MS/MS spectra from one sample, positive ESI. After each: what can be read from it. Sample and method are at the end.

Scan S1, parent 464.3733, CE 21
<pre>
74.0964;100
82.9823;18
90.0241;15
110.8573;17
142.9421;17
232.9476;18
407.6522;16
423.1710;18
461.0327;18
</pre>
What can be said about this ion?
Best ion formula, uncertain: C28H50NO4+. Much of the strong signal is not assigned to this ion. It comes off at 216 s.

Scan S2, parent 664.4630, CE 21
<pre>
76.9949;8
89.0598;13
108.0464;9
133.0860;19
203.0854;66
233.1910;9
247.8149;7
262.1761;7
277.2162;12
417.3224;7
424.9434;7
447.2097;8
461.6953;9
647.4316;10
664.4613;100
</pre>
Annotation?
Best ion formula, uncertain: C34H66NO11+. It comes off at 214 s.
Structure candidates for C34H62O11 [M+NH4]+, most likely first: 0.16 Oxtoxynol-10, CC(C)(C)CC(C)(C)c1ccc(OCCOCCOCCOCCOCCOCCOCCOCCOCCOCCO)cc1; 0.84 something else
Peaks: 664.4613 C34H66NO11+ (precursor); 277.2162 C18H29O2+; 203.0854 C16H11+; 133.0860 C6H13O3+; 89.0598 C4H9O2+

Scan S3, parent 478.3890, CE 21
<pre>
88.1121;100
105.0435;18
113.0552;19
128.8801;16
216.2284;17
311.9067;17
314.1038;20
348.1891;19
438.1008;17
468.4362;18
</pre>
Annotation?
Best ion formula, uncertain: C29H52NO4+. Much of the strong signal is not assigned to this ion. It comes off at 214 s.

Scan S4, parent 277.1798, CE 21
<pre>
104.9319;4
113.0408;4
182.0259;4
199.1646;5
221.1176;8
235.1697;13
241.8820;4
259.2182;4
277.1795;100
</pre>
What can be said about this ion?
Best ion formula, uncertain: C17H25O3+. It comes off at 216 s.

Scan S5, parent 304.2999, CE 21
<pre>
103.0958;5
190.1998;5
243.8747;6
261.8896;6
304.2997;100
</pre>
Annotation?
Best ion formula, uncertain: C21H38N+. It comes off at 214 s.

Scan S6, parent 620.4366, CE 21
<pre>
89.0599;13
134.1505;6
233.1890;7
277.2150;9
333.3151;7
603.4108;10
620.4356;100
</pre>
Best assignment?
Best ion formula, uncertain: C32H62NO10+. It comes off at 216 s.
Structure candidates for C32H58O10 [M+NH4]+, most likely first: 0.24 CCCCCCCCc1ccc(OCCOCCOCCOCCOCCOCCOCCOCCOCCO)cc1; 0.76 something else
Peaks: 620.4356 C32H62NO10+ (precursor); 603.4108 C32H59O10+ (loss of NH3); 333.3151 C23H41O+; 233.1890 C16H25O+; 89.0599 C4H9O2+

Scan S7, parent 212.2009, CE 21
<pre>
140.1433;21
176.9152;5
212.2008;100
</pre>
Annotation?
Composition C13H26NO+; not identified further. This scan alone may not settle the call. It comes off at 218 s.
Peaks: 212.2008 C13H26NO+ (precursor); 140.1433 C9H18N+ (loss of C4H8O)

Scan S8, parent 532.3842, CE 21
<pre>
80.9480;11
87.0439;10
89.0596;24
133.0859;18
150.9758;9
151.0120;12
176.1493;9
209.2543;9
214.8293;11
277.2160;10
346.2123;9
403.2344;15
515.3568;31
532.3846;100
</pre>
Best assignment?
Best ion formula, uncertain: C28H54NO8+. It comes off at 215 s.
Peaks: 532.3846 C28H54NO8+ (precursor); 515.3568 C28H51O8+ (loss of NH3); 277.2160 C18H29O2+; 87.0439 C4H7O2+

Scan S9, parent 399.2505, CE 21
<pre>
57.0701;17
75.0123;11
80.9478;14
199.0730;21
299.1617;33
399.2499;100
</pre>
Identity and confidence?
[M+H]+ of C18H39O7P; probably Tri(butoxyethyl)phosphate, CCCCOCCOP(=O)(OCCOCCCC)OCCOCCCC or a near isomer. Likely class: Organic phosphoric acids and derivatives. It comes off at 217 s.
Structure candidates for C18H39O7P [M+H]+, most likely first: 0.58 Tri(butoxyethyl)phosphate, CCCCOCCOP(=O)(OCCOCCCC)OCCOCCCC; 0.06 tris[1-(2-methylpropoxy)ethyl] phosphate, CC(C)COC(C)OP(=O)(OC(C)OCC(C)C)OC(C)OCC(C)C; 0.36 something else
Peaks: 399.2499 C18H40O7P+ (precursor); 299.1617 C12H28O6P+ (loss of C6H12O); 199.0730 C6H16O5P+; 57.0701 C4H9+

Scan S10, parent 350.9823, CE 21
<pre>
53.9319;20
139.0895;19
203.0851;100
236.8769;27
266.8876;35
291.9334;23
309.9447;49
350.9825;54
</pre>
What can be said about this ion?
Reads as inorganic or metal-containing ion. This scan alone may not settle the call. It comes off at 217 s.

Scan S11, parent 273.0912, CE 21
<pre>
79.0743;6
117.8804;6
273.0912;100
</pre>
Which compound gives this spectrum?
Best ion formula, uncertain: C19H13O2+. This scan alone may not settle the call. It comes off at 216 s.

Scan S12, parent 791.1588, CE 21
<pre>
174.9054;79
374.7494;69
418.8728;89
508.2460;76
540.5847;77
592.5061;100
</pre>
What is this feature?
Best ion formula, uncertain: C40H32NaO16+. Another ion of the same compound would help confirm this. Much of the strong signal is not assigned to this ion. It comes off at 216 s.

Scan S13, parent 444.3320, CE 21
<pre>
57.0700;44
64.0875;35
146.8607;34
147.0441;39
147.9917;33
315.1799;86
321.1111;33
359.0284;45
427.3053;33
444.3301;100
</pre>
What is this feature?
Best ion formula, uncertain: C24H46NO6+. It comes off at 217 s.
Peaks: 444.3301 C24H46NO6+ (precursor); 427.3053 C24H43O6+ (loss of NH3); 315.1799 C16H27O6+ (loss of C8H19N); 147.0441 C9H7O2+; 57.0700 C4H9+

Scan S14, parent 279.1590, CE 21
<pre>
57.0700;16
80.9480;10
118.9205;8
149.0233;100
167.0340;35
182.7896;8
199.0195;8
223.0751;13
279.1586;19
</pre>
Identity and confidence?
Tentatively MEHP, CCCCC(CC)COC(=O)c1ccccc1C(=O)O (C16H22O4, [M+H]+). Likely class: Benzene and substituted derivatives. It comes off at 217 s.
Structure candidates for C16H22O4 [M+H]+, most likely first: 0.65 MEHP, CCCCC(CC)COC(=O)c1ccccc1C(=O)O; 0.04 Octyl hydrogen phthalate, CCCCCCCCOC(=O)c1ccccc1C(=O)O; 0.31 something else
Peaks: 279.1586 C16H23O4+ (precursor); 167.0340 C8H7O4+ (loss of C8H16); 149.0233 C8H5O3+ (loss of C8H18O); 57.0700 C4H9+

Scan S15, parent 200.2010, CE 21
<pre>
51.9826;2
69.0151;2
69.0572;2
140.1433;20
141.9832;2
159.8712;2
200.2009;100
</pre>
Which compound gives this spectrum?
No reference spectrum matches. No formula scored well. It comes off at 216 s.

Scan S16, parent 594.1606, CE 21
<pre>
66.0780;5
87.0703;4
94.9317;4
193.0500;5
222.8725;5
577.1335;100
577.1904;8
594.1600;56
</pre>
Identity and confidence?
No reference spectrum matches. Candidate ion formulas, none certain: C30H28NO12+ (52% of fragment height). Top candidate: [M+NH4]+ of C30H24O12. Under C30H28NO12+: assigned ions: 577.1335 C30H25O12+, 193.0500 C10H9O4+. Mass differences fit NH3 to 577.1335. It comes off at 216 s.

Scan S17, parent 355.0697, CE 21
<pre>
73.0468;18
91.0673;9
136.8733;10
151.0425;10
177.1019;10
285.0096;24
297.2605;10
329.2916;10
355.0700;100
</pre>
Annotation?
Reads as siloxane background ion. This scan alone may not settle the call. It comes off at 214 s.

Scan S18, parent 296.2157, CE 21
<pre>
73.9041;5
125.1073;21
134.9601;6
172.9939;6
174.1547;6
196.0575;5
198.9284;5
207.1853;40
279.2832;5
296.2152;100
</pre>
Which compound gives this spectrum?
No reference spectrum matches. Candidate ion formulas, none certain: C16H30N3S+ (40% of fragment height). It comes off at 215 s.

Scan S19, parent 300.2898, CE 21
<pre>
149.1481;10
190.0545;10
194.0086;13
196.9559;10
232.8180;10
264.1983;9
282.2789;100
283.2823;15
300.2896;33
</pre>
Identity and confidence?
A weak lead: SPB 18:1;O2, C18H37NO2, [M+H]+. It comes off at 217 s.
Peaks: 300.2896 C18H38NO2+ (precursor); 282.2789 C18H36NO+ (loss of H2O)

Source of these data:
Species: Homo sapiens; human cytomegalovirus
Instrument: Thermo Orbitrap Exploris 240
Run details: treatment: HCMV infection with vehicle (water); method: positive mode, reversed phase C18; strain: primary human foreskin fibroblasts (HFF); time: 72 hours post infection; material: cultured primary fibroblast cells; sample source: Primary human fibroblast cells (HFF)
Dataset: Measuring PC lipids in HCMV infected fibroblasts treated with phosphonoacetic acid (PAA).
